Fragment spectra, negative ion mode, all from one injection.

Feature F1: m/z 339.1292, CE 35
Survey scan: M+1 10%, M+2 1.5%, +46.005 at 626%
160.9839: 7
207.0501: 100 <C7H11O7- (loss of C6H12O3)>
C13H23O10-; most likely C13H24O10 as [M-H]-. No structure assigned. A better scan would help confirm this. (p = 0.81). RT = 1319 s

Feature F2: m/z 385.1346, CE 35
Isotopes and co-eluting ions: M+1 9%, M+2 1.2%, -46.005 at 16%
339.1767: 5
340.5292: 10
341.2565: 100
Composition C14H25O12-; not identified further. Another ion of the same compound would help confirm this. Some main peaks are unassigned, so the spectrum may be mixed. RT = 1317 s

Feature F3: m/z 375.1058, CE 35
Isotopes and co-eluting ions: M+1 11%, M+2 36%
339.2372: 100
Tentative composition C13H24ClO10-. Another ion of the same compound would help confirm this. Some main peaks are unassigned, so the spectrum may be mixed. RT = 1308 s

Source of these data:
Listed for the study as a whole: Petroselinum crispum, blank sample
MS platform: LTQ-FT (Thermo Fisher Scientific)
This injection: organism: Petroselinum crispum; treatment: cultivation shelf grown; tissue: root
Project: LC-MS analysis of parsley
Repository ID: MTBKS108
